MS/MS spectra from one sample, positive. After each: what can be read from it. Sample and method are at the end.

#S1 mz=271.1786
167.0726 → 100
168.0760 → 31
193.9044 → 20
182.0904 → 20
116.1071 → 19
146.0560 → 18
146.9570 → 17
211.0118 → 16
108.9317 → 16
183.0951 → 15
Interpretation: [M+H]+ of C17H22N2O; a weak lead is Doxylamine, CN(C)CCOC(C)(c1ccccc1)c1ccccn1 or something close to it. Some main peaks are unassigned, so the spectrum may be mixed. Elutes at 3.0 min.

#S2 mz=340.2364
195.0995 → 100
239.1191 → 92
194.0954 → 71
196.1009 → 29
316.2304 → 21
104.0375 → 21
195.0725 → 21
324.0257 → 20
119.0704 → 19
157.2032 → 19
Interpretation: The ion is C21H30N3O+. Some main peaks are unassigned, so the spectrum may be mixed. Elutes at 3.4 min.

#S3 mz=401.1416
313.1773 → 100
207.0985 → 68 (C10H20ClS+)
220.1140 → 63
312.1704 → 59
208.1137 → 57
91.0518 → 51
206.0935 → 51 (C15H12N+)
224.1275 → 50
181.0869 → 49
183.1031 → 47
Interpretation: Tentative composition C22H26ClN2OS+. This scan alone may not settle the call. Elutes at 4.3 min.

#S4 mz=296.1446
218.1069 → 100
178.0760 → 97
223.0561 → 92 (C15H11S+ loss of C4H11N)
197.0401 → 84 (C13H9S+ loss of C6H13N)
221.0401 → 75
219.1118 → 67
225.0726 → 62 (C15H13S+ loss of C4H9N)
209.0404 → 59 (C14H9S+ loss of C5H13N)
202.0805 → 58
208.0363 → 54
Interpretation: [M+H]+ of C19H21NS; best candidate, uncertain: Dosulepin, CN(C)CCC=C1c2ccccc2CSc2ccccc21. Elutes at 4.1 min.
Chance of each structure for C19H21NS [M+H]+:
Dosulepin, CN(C)CCC=C1c2ccccc2CSc2ccccc21, p=0.62
other, p=0.38

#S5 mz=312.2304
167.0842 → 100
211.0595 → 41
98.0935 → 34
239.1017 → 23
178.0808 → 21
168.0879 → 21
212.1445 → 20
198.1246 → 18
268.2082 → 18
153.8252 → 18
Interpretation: Tentative composition C21H30NO+. This scan alone may not settle the call. Some main peaks are unassigned, so the spectrum may be mixed. Elutes at 4.1 min.

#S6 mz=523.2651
523.2687 → 100 (C27H35N6O5+ precursor)
332.1321 → 97 (C15H18N5O4+)
288.1459 → 57
221.0985 → 45
331.1256 → 41
245.1127 → 31
289.1472 → 31
233.0947 → 29 (C17H13O+)
91.0566 → 22
334.1278 → 21 (C18H16N5O2+)
Interpretation: [M+H]+ of C27H34N6O5; best candidate, uncertain: COc1cc2nc(N3CCN(C(=O)OCc4ccccc4)C(C(=O)NC(C)(C)C)C3)nc(N)c2cc1OC. Elutes at 4.3 min.
Chance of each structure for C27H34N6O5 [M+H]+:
COc1cc2nc(N3CCN(C(=O)OCc4ccccc4)C(C(=O)NC(C)(C)C)C3)nc(N)c2cc1OC, p=0.63
other, p=0.37

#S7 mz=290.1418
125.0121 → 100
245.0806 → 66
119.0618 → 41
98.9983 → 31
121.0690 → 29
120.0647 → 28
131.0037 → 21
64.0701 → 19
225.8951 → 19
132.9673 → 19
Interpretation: The ion is C16H21ClN3+. Some main peaks are unassigned, so the spectrum may be mixed. Elutes at 3.8 min.

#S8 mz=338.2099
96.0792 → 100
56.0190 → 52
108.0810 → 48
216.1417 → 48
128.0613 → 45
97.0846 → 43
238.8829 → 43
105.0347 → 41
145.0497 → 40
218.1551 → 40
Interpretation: [M+H]+ of C22H27NO2; best candidate, uncertain: lobeline, CN1C(CC(=O)c2ccccc2)CCCC1CC(O)c1ccccc1. Some main peaks are unassigned, so the spectrum may be mixed. Elutes at 4.0 min.

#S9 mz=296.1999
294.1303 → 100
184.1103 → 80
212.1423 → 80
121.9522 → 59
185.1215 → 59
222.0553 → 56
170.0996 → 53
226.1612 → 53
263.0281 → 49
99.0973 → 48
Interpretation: Tentative composition C20H26NO+. This scan alone may not settle the call. Some main peaks are unassigned, so the spectrum may be mixed. Elutes at 3.8 min.

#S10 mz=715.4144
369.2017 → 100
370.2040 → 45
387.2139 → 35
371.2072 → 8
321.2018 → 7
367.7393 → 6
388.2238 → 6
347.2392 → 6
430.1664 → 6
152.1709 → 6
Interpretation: Tentative composition C42H60NaO8+. Elutes at 4.4 min.

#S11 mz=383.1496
383.1470 → 100 (C22H24ClN2O2+ precursor)
337.1096 → 78 (C20H18ClN2O+ loss of C2H6O)
259.1343 → 74
267.0753 → 74
281.0918 → 73
243.0946 → 60 (C16H16Cl+)
282.0999 → 56
294.1017 → 53 (C19H17ClN+ loss of C3H7NO2)
283.0897 → 51 (C18H16ClO+)
266.0716 → 50 (C17H13ClN+)
Interpretation: C22H24ClN2O2+; most likely C22H23ClN2O2 as [M+H]+. No structure assigned. Class: Benzazepines. Elutes at 4.5 min.

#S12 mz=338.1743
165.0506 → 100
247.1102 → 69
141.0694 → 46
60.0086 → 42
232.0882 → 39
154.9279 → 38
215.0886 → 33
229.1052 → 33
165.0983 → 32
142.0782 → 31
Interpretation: The ion is C21H24NO3+. Some main peaks are unassigned, so the spectrum may be mixed. Elutes at 3.9 min.

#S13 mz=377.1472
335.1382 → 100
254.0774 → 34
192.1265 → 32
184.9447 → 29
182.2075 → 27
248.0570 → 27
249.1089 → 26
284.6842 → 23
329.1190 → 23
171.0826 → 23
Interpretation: Tentative composition C22H21N2O4+. This scan alone may not settle the call. Elutes at 4.1 min.

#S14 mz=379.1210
361.1137 → 100 (C17H15F6N2+ loss of H2O)
379.1190 → 35 (C17H17F6N2O+ precursor)
333.0821 → 21 (C15H11F6N2+ loss of C2H6O)
313.0637 → 18
291.1056 → 17
271.0981 → 16
282.0373 → 13 (C11H6F6NO+ loss of C6H11N)
341.1003 → 12
362.1611 → 12
347.2093 → 12
Interpretation: [M+H]+ of C17H16F6N2O; best candidate, uncertain: mefloquine, OC(c1cc(C(F)(F)F)nc2c(C(F)(F)F)cccc12)C1CCCCN1. Elutes at 4.4 min.
Chance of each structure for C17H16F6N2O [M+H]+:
mefloquine, OC(c1cc(C(F)(F)F)nc2c(C(F)(F)F)cccc12)C1CCCCN1, p=0.62
other, p=0.38

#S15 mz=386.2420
194.1170 → 100 (C11H16NO2+)
195.1217 → 19
109.0634 → 18 (C7H9O+)
386.2396 → 10 (C22H32N3O3+ precursor)
171.0668 → 10
144.8820 → 9
201.9460 → 8
198.9337 → 8
118.0691 → 7
271.9277 → 7
Interpretation: [M+H]+ of C22H31N3O3, probably COc1ccccc1N1CCN(CCN2C(=O)CC3(CCCC3)CC2=O)CC1. Class: Diazinanes. Elutes at 3.9 min.
Chance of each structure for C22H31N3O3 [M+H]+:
COc1ccccc1N1CCN(CCN2C(=O)CC3(CCCC3)CC2=O)CC1, p=0.85
other, p=0.15

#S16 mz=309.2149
192.0994 → 100 (C11H14NO2+)
136.0383 → 76 (C7H6NO2+)
100.1111 → 42 (C6H14N+)
149.0903 → 26 (C5H13N2O3+)
210.1279 → 25 (C15H16N+ loss of C2H13NO3)
254.8899 → 23
137.0186 → 23
184.9390 → 22
132.0530 → 21
138.0433 → 21
Interpretation: [M+H]+ of C17H28N2O3; best candidate, uncertain: Oxybuprocaine, CCCCOc1cc(C(=O)OCCN(CC)CC)ccc1N. Class: Benzene and substituted derivatives. Elutes at 3.9 min.
Chance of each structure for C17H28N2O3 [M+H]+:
Oxybuprocaine, CCCCOc1cc(C(=O)OCCN(CC)CC)ccc1N, p=0.56
Metabutoxycaine, CCCCOc1c(N)cccc1C(=O)OCCN(CC)CC, p=0.09
2-(diethylamino)ethyl 3-amino-4-butoxybenzoate, CCCCOc1ccc(C(=O)OCCN(CC)CC)cc1N, p=0.05
other, p=0.30

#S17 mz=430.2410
216.1212 → 100 (C10H18NO4+)
159.0656 → 67 (C7H11O4+)
123.1145 → 23
115.0377 → 15 (C5H7O3+)
217.1272 → 15
176.0899 → 12 (C7H14NO4+)
102.0899 → 9 (C5H12NO+)
128.1078 → 8 (C7H14NO+)
201.1125 → 7 (C10H17O4+)
216.0889 → 6
Interpretation: [M+H]+ of C21H35NO8, probably COC(=O)CCC(=O)OCCN1C(C)(C)CC(OC(=O)CCC(=O)OC)CC1(C)C. Elutes at 3.4 min.
Chance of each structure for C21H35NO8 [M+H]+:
COC(=O)CCC(=O)OCCN1C(C)(C)CC(OC(=O)CCC(=O)OC)CC1(C)C, p=0.75
other, p=0.25

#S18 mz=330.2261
116.1064 → 100 (C6H14NO+)
123.1162 → 26 (C9H15+)
115.0406 → 17
142.1225 → 12 (C8H16NO+)
117.1106 → 9
152.9549 → 5
84.1191 → 5
115.9505 → 5
152.9253 → 5
245.8703 → 5
Interpretation: C17H32NO5+; most likely C17H31NO5 as [M+H]+. No structure assigned. This scan alone may not settle the call. Elutes at 3.2 min.
Chance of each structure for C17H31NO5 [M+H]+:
COCCN1C(C)(C)CC(OC(=O)CCCC(=O)O)CC1(C)C (in silico), p=0.07
COCCN1C(C)(C)CC(OC(=O)CCC(=O)OC)CC1(C)C (in silico), p=0.05
other, p=0.88

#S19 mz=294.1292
197.0413 → 100 (C13H9S+ loss of C6H11N)
210.0461 → 20
165.0671 → 15
96.0792 → 12 (C6H10N+)
199.0264 → 11
217.0980 → 11 (C17H13+ loss of C2H7NS)
279.0967 → 11
236.0735 → 11
131.1284 → 10
249.0780 → 10
Interpretation: [M+H]+ of C19H19NS; best candidate, uncertain: pimethixene, CN1CCC(=C2c3ccccc3Sc3ccccc32)CC1. Elutes at 4.2 min.
Chance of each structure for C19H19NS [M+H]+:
pimethixene, CN1CCC(=C2c3ccccc3Sc3ccccc32)CC1, p=0.62
other, p=0.38

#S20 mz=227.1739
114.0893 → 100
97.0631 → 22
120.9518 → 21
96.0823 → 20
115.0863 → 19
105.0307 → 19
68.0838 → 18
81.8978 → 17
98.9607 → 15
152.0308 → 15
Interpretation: The ion is C12H23N2O2+. This scan alone may not settle the call. Some main peaks are unassigned, so the spectrum may be mixed. Elutes at 2.7 min.

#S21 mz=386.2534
254.1391 → 100 (C14H16N5+)
386.2532 → 99 (C21H32N5O2+ precursor)
122.0691 → 69 (C6H8N3+)
148.0876 → 49 (C8H10N3+)
109.0634 → 43 (C7H9O+)
265.1826 → 38
205.1320 → 37 (C12H17N2O+)
168.1001 → 30
266.1949 → 26 (C13H24N5O+)
196.1029 → 26
Interpretation: [M+H]+ of C21H31N5O2; best candidate, uncertain: buspirone, O=C1CC2(CCCC2)CC(=O)N1CCCCN1CCN(c2ncccn2)CC1. Class: Diazinanes. Elutes at 3.7 min.
Chance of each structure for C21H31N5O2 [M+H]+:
buspirone, O=C1CC2(CCCC2)CC(=O)N1CCCCN1CCN(c2ncccn2)CC1, p=0.62
other, p=0.38

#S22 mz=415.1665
178.0324 → 100 (C9H8NOS+)
150.0377 → 37 (C8H8NS+)
179.0325 → 13 (C9H7O4+)
137.0560 → 11 (C3H9N2O4+)
109.0077 → 8
312.1117 → 7
173.9580 → 6
342.1981 → 6
129.9912 → 5
207.1437 → 5
Interpretation: [M+H]+ of C22H26N2O4S; best candidate, uncertain: Diltiazem, COc1ccc(C2Sc3ccccc3N(CCN(C)C)C(=O)C2OC(C)=O)cc1. Class: Benzothiazepines. Elutes at 4.0 min.
Chance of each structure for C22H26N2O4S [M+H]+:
Diltiazem, COc1ccc(C2Sc3ccccc3N(CCN(C)C)C(=O)C2OC(C)=O)cc1, p=0.62
other, p=0.38

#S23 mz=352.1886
142.1210 → 100 (C8H16NO+)
144.0799 → 45 (C10H10N+)
182.0974 → 19 (C13H12N+)
143.1275 → 18
352.1844 → 16
210.0947 → 14
146.0726 → 11
128.0468 → 11
143.0724 → 11
167.0837 → 11 (C13H11+)
Interpretation: [M]+ of C22H26NO3; best candidate, uncertain: clidinium, C[N+]12CCC(CC1)C(OC(=O)C(O)(c1ccccc1)c1ccccc1)C2. Elutes at 3.7 min.
Chance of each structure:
clidinium, C[N+]12CCC(CC1)C(OC(=O)C(O)(c1ccccc1)c1ccccc1)C2 as [M]+, p=0.62
CC1C(OC(=O)C(O)(c2ccccc2)c2ccccc2)C2CCN1CC2 as [M+H]+, p=0.04
CN1C2CCC1CC(OC(=O)C(O)(c1ccccc1)c1ccccc1)C2 as [M+H]+, p=0.04
other, p=0.30

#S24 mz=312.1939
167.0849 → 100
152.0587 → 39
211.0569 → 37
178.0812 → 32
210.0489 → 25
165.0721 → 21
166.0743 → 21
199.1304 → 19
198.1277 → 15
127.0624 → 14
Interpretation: C20H26NO2+; most likely C20H25NO2 as [M+H]+. No structure assigned. Some main peaks are unassigned, so the spectrum may be mixed. Elutes at 4.1 min.

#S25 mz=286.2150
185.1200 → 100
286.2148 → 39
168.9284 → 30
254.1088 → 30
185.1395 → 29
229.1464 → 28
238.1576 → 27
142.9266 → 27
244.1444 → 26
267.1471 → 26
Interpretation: Tentative composition C19H28NO+. Some main peaks are unassigned, so the spectrum may be mixed. Elutes at 4.2 min.

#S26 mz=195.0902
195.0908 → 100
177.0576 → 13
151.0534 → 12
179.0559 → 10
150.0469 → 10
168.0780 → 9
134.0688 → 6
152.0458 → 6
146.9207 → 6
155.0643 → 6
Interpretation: Tentative composition C13H11N2+. Elutes at 3.2 min.

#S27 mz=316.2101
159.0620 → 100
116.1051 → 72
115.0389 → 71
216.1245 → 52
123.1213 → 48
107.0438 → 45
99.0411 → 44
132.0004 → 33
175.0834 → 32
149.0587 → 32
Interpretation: Tentative composition C16H30NO5+. This scan alone may not settle the call. Some main peaks are unassigned, so the spectrum may be mixed. Elutes at 2.9 min.

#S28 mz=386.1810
254.1396 → 100 (C14H16N5+)
253.0732 → 48
194.1110 → 36 (C6H16N3O4+)
136.0609 → 36
254.0704 → 35
345.2223 → 35
221.1076 → 33 (C15H13N2+)
193.9761 → 32
223.1093 → 32
205.1431 → 31
Interpretation: [M+H]+ of C19H23N5O4; best candidate, uncertain: R-PIA, CC(Cc1ccccc1)Nc1ncnc2c1ncn2C1OC(CO)C(O)C1O. This scan alone may not settle the call. Elutes at 3.7 min.
Chance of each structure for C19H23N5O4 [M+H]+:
R-PIA, CC(Cc1ccccc1)Nc1ncnc2c1ncn2C1OC(CO)C(O)C1O, p=0.50
CC(Cc1ccccc1)Nc1ncnc2c1ncn2C1OCC(O)(CO)C1O, p=0.06
CC(Cc1ccccc1)Nc1nncc2c1ncn2C1OC(CO)C(O)C1O, p=0.03
CC(Cc1ccccc1)Nc1ncnc2c1ncn2C1OCC(O)C(O)C1O, p=0.03
CCC(Nc1ncnc2c1ncn2C1OC(CO)C(O)C1O)c1ccccc1, p=0.03
other, p=0.35

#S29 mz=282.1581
212.1039 → 100 (C14H14NO+ loss of C3H6N2)
213.1113 → 33
120.0410 → 26
205.0750 → 11 (C14H9N2+ loss of C3H11NO)
183.0627 → 11
171.9061 → 11
240.1737 → 11
181.0834 → 10
129.0693 → 10 (C10H9+)
88.1084 → 9
Interpretation: [M+H]+ of C17H19N3O; best candidate, uncertain: Phentolamine, Cc1ccc(N(CC2=NCCN2)c2cccc(O)c2)cc1. Class: Organonitrogen compounds. Elutes at 3.6 min.
Chance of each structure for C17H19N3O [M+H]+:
Phentolamine, Cc1ccc(N(CC2=NCCN2)c2cccc(O)c2)cc1, p=0.62
Cc1ccc(N(CC2=NCCN2)c2ccc(O)cc2)cc1, p=0.06
Cc1cccc(N(CC2=NCCN2)c2cccc(O)c2)c1, p=0.03
other, p=0.29

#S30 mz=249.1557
136.0731 → 100 (C6H11NNaO+)
101.9470 → 8
151.0703 → 8
183.9417 → 8
126.9615 → 7
149.9593 → 7
137.0793 → 7
95.0733 → 7
186.0072 → 5
170.0531 → 4
Interpretation: Tentative composition C12H22N2NaO2+. This scan alone may not settle the call. Elutes at 2.7 min.

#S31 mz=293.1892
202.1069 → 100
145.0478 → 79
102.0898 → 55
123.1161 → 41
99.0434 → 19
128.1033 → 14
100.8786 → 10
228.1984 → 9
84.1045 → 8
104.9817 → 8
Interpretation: Tentative composition C16H25N2O3+. This scan alone may not settle the call. Some main peaks are unassigned, so the spectrum may be mixed. Elutes at 3.0 min.

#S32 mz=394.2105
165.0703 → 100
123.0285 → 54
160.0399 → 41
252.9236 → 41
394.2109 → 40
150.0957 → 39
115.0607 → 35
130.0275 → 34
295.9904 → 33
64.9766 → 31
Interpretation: [M+H]+ of C23H27N3O3; best candidate, uncertain: COc1ccccc1N1CCN(CCCCN2C(=O)c3ccccc3C2=O)CC1. Some main peaks are unassigned, so the spectrum may be mixed. Elutes at 3.9 min.

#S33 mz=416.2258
145.0486 → 100 (C6H9O4+)
202.1074 → 56 (C9H16NO4+)
216.1188 → 43
99.0436 → 34 (C5H7O2+)
115.0379 → 26 (C5H7O3+)
123.1162 → 24 (C9H15+)
159.0659 → 17 (C7H11O4+)
217.1198 → 16
228.1248 → 14 (C11H18NO4+)
162.0792 → 13
Interpretation: C20H34NO8+; most likely C20H33NO8 as [M+H]+. No structure assigned. This scan alone may not settle the call. Elutes at 3.2 min.
Chance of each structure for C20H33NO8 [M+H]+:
COC(=O)CCC(=O)OCCN1C(C)(C)CC(OC(=O)CCC(=O)O)CC1(C)C (in silico), p=0.14
other, p=0.86

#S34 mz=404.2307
313.1760 → 100
206.0965 → 86 (C15H12N+)
221.1161 → 75
208.1101 → 71 (C15H14N+)
404.2314 → 66 (C25H30N3O2+ precursor)
168.0780 → 62 (C7H10N3O2+)
207.1053 → 60
183.1050 → 54
91.0544 → 46 (C7H7+ benzyl/tropylium)
343.2126 → 44 (C24H27N2+ loss of CH3NO2)
Interpretation: [M+H]+ of C25H29N3O2, probably metergoline, CN1CC(CNC(=O)OCc2ccccc2)CC2c3cccc4c3c(cn4C)CC21. Elutes at 4.3 min.
Chance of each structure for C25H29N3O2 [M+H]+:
metergoline, CN1CC(CNC(=O)OCc2ccccc2)CC2c3cccc4c3c(cn4C)CC21, p=0.74
CN1CC(CC(N)C(=O)OCc2ccccc2)CC2c3cccc4[nH]cc(c34)CC21, p=0.05
other, p=0.21

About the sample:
Mass spectrometer: maXis
Dose: 10 µM
Run type: standard
Extract: methanol
Data set: NIH Pharmacologically Active Library
Accession: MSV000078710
